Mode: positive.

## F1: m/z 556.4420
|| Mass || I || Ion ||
|| 69.0699 || 33 ||  ||
|| 71.0848 || 51 || C5H11+ ||
|| 73.0643 || 42 || C4H9O+ ||
|| 83.0498 || 47 || C5H7O+ ||
|| 85.1003 || 170 || C6H13+ ||
|| 89.0598 || 1000 || C4H9O2+ ||
|| 89.1025 || 32 ||  ||
|| 90.0645 || 45 ||  ||
|| 90.9774 || 106 ||  ||
|| 97.1008 || 66 || C7H13+ ||
|| 99.0400 || 54 ||  ||
|| 117.0895 || 207 ||  ||
|| 133.0857 || 820 || C6H13O3+ ||
|| 169.1577 || 51 || C11H21O+ ||
|| 169.1925 || 49 ||  ||
|| 177.1124 || 436 || C8H17O4+ ||
|| 178.0472 || 40 ||  ||
|| 191.0286 || 75 ||  ||
|| 212.1629 || 44 ||  ||
|| 213.2237 || 33 ||  ||
|| 214.2243 || 33 ||  ||
|| 226.9573 || 39 ||  ||
|| 257.2477 || 111 || C16H33O2+ ||
|| 258.2511 || 97 ||  ||
|| 283.1715 || 34 ||  ||
|| 285.9876 || 36 ||  ||
|| 301.2745 || 86 || C18H37O3+ ||
|| 369.1458 || 70 ||  ||
|| 369.1862 || 75 ||  ||
|| 371.2290 || 85 || C16H35O9+ ||
|| 372.2273 || 77 ||  ||
|| 433.7381 || 39 ||  ||
|| 539.4133 || 220 || C28H59O9+ loss of NH3 ||
|| 539.4611 || 51 ||  ||
|| 540.4212 || 221 ||  ||
|| 556.4381 || 240 || precursor ||
Annotation: Tentatively Octaethylene glycol monododecyl ether, CCCCCCCCCCCCOCCOCCOCCOCCOCCOCCOCCOCCO or a related isomer (C28H58O9, [M+NH4]+). Class: Organooxygen compounds. Estimated probability 0.54. Observed at 20.8 min.
Candidates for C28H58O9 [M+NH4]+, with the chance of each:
- 54% Octaethylene glycol monododecyl ether, CCCCCCCCCCCCOCCOCCOCCOCCOCCOCCOCCOCCO
- 46% none of these

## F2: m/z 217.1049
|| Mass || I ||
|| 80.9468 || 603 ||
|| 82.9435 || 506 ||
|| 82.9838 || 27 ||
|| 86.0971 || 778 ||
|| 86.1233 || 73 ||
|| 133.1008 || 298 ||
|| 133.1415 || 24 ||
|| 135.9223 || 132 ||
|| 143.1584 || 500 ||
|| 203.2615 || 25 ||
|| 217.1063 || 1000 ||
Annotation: Likely inorganic or metal-containing ion. A better scan would help confirm this. Estimated probability 0.78. Observed at 21.1 min.

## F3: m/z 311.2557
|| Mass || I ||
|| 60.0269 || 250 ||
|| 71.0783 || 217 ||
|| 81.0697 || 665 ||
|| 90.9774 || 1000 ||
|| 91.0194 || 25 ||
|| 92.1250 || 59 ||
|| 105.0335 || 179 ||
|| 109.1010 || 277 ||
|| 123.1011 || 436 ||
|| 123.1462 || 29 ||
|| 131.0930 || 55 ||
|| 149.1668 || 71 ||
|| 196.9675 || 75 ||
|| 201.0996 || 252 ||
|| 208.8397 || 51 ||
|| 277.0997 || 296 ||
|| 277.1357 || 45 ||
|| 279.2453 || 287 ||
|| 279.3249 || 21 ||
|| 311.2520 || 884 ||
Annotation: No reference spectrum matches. Formula: undetermined. Small ions: 109.1010 C8H13+, 81.0697 C6H9+. Observed at 21.0 min.

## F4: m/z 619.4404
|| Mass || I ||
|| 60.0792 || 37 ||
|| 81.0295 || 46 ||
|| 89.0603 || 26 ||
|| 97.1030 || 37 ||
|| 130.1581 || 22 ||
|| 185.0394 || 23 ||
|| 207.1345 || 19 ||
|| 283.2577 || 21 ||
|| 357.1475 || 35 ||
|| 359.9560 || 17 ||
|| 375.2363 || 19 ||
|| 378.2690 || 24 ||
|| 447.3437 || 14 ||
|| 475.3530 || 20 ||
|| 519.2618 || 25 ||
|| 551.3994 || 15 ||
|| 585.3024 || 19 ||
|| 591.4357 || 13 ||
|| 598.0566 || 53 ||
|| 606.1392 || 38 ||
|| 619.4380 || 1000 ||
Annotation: Ion formula probably C31H64NaO10+. Another ion of the same compound would help confirm this. Observed at 21.1 min.

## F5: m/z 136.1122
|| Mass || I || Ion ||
|| 67.0538 || 61 || C5H7+ loss of C4H7N ||
|| 94.9436 || 60 ||  ||
|| 95.9131 || 36 ||  ||
|| 120.0823 || 19 ||  ||
|| 121.0893 || 494 || C8H11N+• ||
|| 122.0923 || 239 ||  ||
|| 122.1431 || 12 ||  ||
|| 136.1112 || 1000 || precursor ||
Annotation: Composition C9H14N+; not identified further. A better scan would help confirm this. Estimated probability 0.98. Observed at 20.9 min.
Candidates, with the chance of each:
- 26% Trimethylphenylammonium, C[N+](C)(C)c1ccccc1 as [M]+
- 4% N,N,4-trimethylaniline, Cc1ccc(N(C)C)cc1 as [M+H]+
- 70% none of these

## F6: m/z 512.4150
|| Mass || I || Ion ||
|| 67.0555 || 77 ||  ||
|| 71.0857 || 284 || C5H11+ ||
|| 73.0661 || 58 ||  ||
|| 84.0888 || 51 ||  ||
|| 85.1015 || 89 || C6H13+ ||
|| 86.1045 || 68 ||  ||
|| 89.0595 || 1000 || C4H9O2+ ||
|| 89.0985 || 38 ||  ||
|| 90.0636 || 53 ||  ||
|| 111.1174 || 34 ||  ||
|| 117.0900 || 64 || C6H13O2+ ||
|| 121.0979 || 40 ||  ||
|| 127.1488 || 49 || C9H19+ ||
|| 133.0858 || 856 || C6H13O3+ ||
|| 161.1131 || 33 ||  ||
|| 175.1448 || 41 ||  ||
|| 177.1117 || 204 || C8H17O4+ ||
|| 178.1172 || 55 ||  ||
|| 195.1260 || 51 ||  ||
|| 213.2227 || 63 ||  ||
|| 221.1434 || 63 ||  ||
|| 239.1495 || 58 || C10H23O6+ ||
|| 247.0034 || 43 ||  ||
|| 265.1612 || 34 ||  ||
|| 301.2734 || 69 ||  ||
|| 327.1993 || 84 || C14H31O8+ ||
|| 351.2457 || 46 ||  ||
|| 397.2035 || 34 ||  ||
|| 407.3429 || 38 ||  ||
|| 441.2975 || 40 ||  ||
|| 441.8011 || 42 ||  ||
|| 456.3167 || 44 ||  ||
|| 491.2889 || 33 ||  ||
|| 495.3872 || 179 || C26H55O8+ loss of NH3 ||
|| 496.3831 || 31 ||  ||
|| 512.4075 || 56 ||  ||
Annotation: Tentatively Dodecylheptaglycol, CCCCCCCCCCCCOCCOCCOCCOCCOCCOCCOCCO or a related isomer (C26H54O8, [M+NH4]+). Class: Organooxygen compounds. Estimated probability 0.59. Observed at 20.8 min.
Candidates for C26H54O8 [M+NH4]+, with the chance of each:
- 59% Dodecylheptaglycol, CCCCCCCCCCCCOCCOCCOCCOCCOCCOCCOCCO
- 41% none of these

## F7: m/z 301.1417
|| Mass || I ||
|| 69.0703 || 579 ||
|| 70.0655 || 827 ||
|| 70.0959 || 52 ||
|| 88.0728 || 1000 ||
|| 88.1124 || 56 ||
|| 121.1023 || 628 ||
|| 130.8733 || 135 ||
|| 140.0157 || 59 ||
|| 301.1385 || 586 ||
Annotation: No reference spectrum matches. Formula: undetermined. Small ions: 88.1124 C5H14N+, 70.0655 C4H8N+, 69.0703 C5H9+. Often a marker: 70.0655 (proline immonium); isomers are possible. Observed at 21.3 min.

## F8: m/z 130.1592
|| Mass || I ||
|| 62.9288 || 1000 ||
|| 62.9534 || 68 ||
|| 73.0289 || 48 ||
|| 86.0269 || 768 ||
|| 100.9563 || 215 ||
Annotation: Composition C8H20N+; not identified further. Some main peaks are unassigned, so the spectrum may be mixed. Observed at 21.2 min.

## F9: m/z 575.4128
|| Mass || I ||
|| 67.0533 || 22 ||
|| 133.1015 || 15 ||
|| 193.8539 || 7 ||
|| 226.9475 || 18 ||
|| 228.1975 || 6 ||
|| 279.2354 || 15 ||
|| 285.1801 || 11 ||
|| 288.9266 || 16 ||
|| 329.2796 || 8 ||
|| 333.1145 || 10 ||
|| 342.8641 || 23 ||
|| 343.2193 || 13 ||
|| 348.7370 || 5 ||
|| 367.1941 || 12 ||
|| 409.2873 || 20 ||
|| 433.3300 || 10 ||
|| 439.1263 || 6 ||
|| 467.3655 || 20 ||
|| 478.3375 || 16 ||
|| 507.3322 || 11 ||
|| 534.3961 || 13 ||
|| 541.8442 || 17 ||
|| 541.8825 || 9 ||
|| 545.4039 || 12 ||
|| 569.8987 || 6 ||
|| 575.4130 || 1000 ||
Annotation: Composition C29H60NaO9+; not identified further. Another ion of the same compound would help confirm this. Observed at 21.1 min.

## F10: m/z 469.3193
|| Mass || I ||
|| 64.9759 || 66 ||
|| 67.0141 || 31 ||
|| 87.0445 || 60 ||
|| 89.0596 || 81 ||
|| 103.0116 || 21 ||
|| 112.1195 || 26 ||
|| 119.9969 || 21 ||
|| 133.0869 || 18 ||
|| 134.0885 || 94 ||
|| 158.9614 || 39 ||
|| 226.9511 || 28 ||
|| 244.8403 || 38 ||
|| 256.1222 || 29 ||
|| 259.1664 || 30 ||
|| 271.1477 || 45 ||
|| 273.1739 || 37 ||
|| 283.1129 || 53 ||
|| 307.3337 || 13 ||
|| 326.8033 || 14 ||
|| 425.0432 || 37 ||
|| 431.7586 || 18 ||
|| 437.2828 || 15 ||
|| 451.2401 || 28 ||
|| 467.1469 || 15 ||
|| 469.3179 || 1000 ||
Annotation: Ion formula probably C23H49O7S+. Observed at 21.0 min.

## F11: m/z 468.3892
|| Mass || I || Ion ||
|| 60.0819 || 97 ||  ||
|| 71.0846 || 77 || C5H11+ ||
|| 73.0281 || 86 || C3H5O2+ ||
|| 83.0832 || 60 ||  ||
|| 85.1018 || 110 || C6H13+ ||
|| 87.0446 || 75 || C4H7O2+ ||
|| 89.0602 || 1000 ||  ||
|| 90.9759 || 45 ||  ||
|| 99.0788 || 43 ||  ||
|| 99.1173 || 36 ||  ||
|| 111.1144 || 45 ||  ||
|| 112.0828 || 33 ||  ||
|| 127.1494 || 69 ||  ||
|| 129.9883 || 46 ||  ||
|| 130.1600 || 74 ||  ||
|| 133.0865 || 339 ||  ||
|| 134.0899 || 72 ||  ||
|| 151.0744 || 34 ||  ||
|| 177.1131 || 33 ||  ||
|| 178.1138 || 80 ||  ||
|| 215.1423 || 31 ||  ||
|| 221.1404 || 43 ||  ||
|| 245.0631 || 33 ||  ||
|| 257.2479 || 36 ||  ||
|| 283.1751 || 85 || C12H27O7+ ||
|| 284.1788 || 31 ||  ||
|| 332.2585 || 65 ||  ||
|| 351.2453 || 41 ||  ||
|| 353.2070 || 51 ||  ||
|| 363.2253 || 29 ||  ||
|| 397.2580 || 39 ||  ||
|| 417.3098 || 43 ||  ||
|| 430.7726 || 93 ||  ||
|| 438.3433 || 33 ||  ||
|| 451.3613 || 68 || C24H51O7+ loss of NH3 ||
|| 452.3661 || 49 ||  ||
Annotation: Ion formula probably C24H54NO7+. Estimated probability 0.73. Observed at 20.8 min.
Candidates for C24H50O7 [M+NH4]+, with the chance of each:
- 20% Hexaethylene glycol monododecyl ether, CCCCCCCCCCCCOCCOCCOCCOCCOCCOCCO
- 80% none of these

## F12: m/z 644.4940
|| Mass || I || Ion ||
|| 71.0845 || 135 || C5H11+ ||
|| 81.0693 || 113 || C6H9+ ||
|| 86.1044 || 59 ||  ||
|| 87.0437 || 89 || C4H7O2+ ||
|| 89.0603 || 1000 || C4H9O2+ ||
|| 90.0668 || 70 ||  ||
|| 117.0908 || 265 || C6H13O2+ ||
|| 129.9890 || 103 || C4H2O5+• ||
|| 133.0860 || 969 || C6H13O3+ ||
|| 161.1161 || 78 ||  ||
|| 177.1105 || 402 ||  ||
|| 214.2190 || 99 ||  ||
|| 221.1384 || 110 || C10H21O5+ ||
|| 237.0466 || 53 ||  ||
|| 239.1443 || 62 ||  ||
|| 257.2489 || 98 ||  ||
|| 288.9262 || 138 ||  ||
|| 315.1799 || 63 || C16H27O6+ ||
|| 353.2168 || 79 || C16H33O8+ ||
|| 374.2192 || 94 ||  ||
|| 378.2108 || 120 ||  ||
|| 382.8533 || 72 ||  ||
|| 389.3317 || 60 ||  ||
|| 399.2782 || 74 ||  ||
|| 442.8535 || 60 ||  ||
|| 446.3677 || 80 ||  ||
|| 451.3615 || 95 || C24H51O7+ ||
|| 571.0439 || 78 ||  ||
|| 577.2501 || 78 ||  ||
|| 577.4496 || 76 ||  ||
|| 611.8118 || 56 ||  ||
|| 627.4650 || 342 || C32H67O11+ loss of NH3 ||
|| 628.4730 || 177 ||  ||
|| 629.4333 || 60 ||  ||
|| 637.4122 || 52 ||  ||
|| 644.4918 || 518 || precursor ||
Annotation: Tentatively CCCCCCCCCCCCOCCOCCOCCOCCOCCOCCOCCOCCOCCOCCO or a related isomer (C32H66O11, [M+NH4]+). Estimated probability 0.69. Observed at 21.0 min.
Candidates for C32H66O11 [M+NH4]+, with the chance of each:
- 69% CCCCCCCCCCCCOCCOCCOCCOCCOCCOCCOCCOCCOCCOCCO
- 31% none of these

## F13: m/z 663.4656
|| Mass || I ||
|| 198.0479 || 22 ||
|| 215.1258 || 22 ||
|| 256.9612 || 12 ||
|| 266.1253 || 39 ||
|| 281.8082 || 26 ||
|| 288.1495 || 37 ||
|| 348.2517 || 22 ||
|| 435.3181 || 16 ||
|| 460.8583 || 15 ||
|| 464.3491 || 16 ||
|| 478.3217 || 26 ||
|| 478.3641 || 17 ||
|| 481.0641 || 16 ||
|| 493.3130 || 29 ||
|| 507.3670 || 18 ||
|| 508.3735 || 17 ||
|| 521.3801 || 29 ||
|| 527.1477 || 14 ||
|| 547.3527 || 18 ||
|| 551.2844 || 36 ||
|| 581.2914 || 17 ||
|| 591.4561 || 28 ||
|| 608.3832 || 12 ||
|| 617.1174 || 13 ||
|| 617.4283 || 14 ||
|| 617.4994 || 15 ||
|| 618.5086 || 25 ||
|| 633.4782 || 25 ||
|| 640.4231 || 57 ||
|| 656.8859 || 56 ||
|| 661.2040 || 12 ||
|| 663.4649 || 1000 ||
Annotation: Ion formula probably C33H68NaO11+. Another ion of the same compound would help confirm this. Observed at 21.1 min.

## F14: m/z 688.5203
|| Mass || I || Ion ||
|| 71.0853 || 358 || C5H11+ ||
|| 85.1006 || 96 || C6H13+ ||
|| 86.0991 || 108 ||  ||
|| 87.0432 || 83 || C4H7O2+ ||
|| 89.0593 || 686 || C4H9O2+ ||
|| 117.0898 || 355 ||  ||
|| 127.1480 || 120 || C9H19+ ||
|| 133.0865 || 423 || C6H13O3+ ||
|| 135.0982 || 105 ||  ||
|| 150.0963 || 71 ||  ||
|| 161.0163 || 80 ||  ||
|| 169.1947 || 78 || C12H25+ ||
|| 177.1110 || 156 || C8H17O4+ ||
|| 178.1155 || 73 ||  ||
|| 221.1383 || 104 || C10H21O5+ ||
|| 233.1725 || 96 ||  ||
|| 257.2465 || 82 || C16H33O2+ ||
|| 258.2738 || 108 ||  ||
|| 277.1255 || 85 ||  ||
|| 309.1869 || 88 ||  ||
|| 310.1969 || 74 ||  ||
|| 343.1872 || 105 ||  ||
|| 353.2146 || 97 || C16H33O8+ ||
|| 390.3301 || 74 ||  ||
|| 407.3376 || 115 || C22H47O6+ ||
|| 452.3700 || 132 ||  ||
|| 456.1864 || 111 ||  ||
|| 475.8544 || 72 ||  ||
|| 504.3088 || 88 ||  ||
|| 589.3591 || 74 ||  ||
|| 600.4355 || 128 ||  ||
|| 629.4606 || 85 ||  ||
|| 643.0313 || 81 ||  ||
|| 671.4922 || 777 || C34H71O12+ loss of NH3 ||
|| 672.4928 || 193 ||  ||
|| 688.5207 || 1000 || precursor ||
Annotation: C34H74NO12+; most likely C34H70O12 as [M+NH4]+. No structure assigned. Class: Organooxygen compounds. Estimated probability 0.84. Observed at 21.0 min.
Candidates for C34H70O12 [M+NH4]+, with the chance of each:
- 38% CCCCCCCCCCCCOCCOCCOCCOCCOCCOCCOCCOCCOCCOCCOCCO
- 11% CCCCCCCOCCOCCOCCOCCOCCOCCOCCOCCOCCOCCOCCOCCCCC
- 4% CCCCCCCCCOCCOCCOCCOCCOCCOCCOCCOCCOCCOCCOCCOCCC
- 47% none of these

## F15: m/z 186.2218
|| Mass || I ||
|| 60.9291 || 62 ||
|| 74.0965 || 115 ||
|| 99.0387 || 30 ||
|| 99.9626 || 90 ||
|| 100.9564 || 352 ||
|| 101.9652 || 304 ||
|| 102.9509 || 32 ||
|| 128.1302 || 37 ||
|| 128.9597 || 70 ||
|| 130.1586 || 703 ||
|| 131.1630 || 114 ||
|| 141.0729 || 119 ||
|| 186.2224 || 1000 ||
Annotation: Composition C12H28N+; not identified further. A better scan would help confirm this. Observed at 21.0 min.

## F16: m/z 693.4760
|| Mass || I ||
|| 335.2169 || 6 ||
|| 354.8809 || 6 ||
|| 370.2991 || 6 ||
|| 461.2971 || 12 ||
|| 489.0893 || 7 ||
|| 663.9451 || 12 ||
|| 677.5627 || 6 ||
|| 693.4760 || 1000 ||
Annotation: Composition C34H70NaO12+; not identified further. Another ion of the same compound would help confirm this. Observed at 20.9 min.

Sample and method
Organism: Homo sapiens
Acquired on: 6540 Q-TOF LC/MS
Material: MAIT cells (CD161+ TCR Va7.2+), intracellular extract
Time: 16 h
Treatment: IL-12/IL-18 cytokines
Project: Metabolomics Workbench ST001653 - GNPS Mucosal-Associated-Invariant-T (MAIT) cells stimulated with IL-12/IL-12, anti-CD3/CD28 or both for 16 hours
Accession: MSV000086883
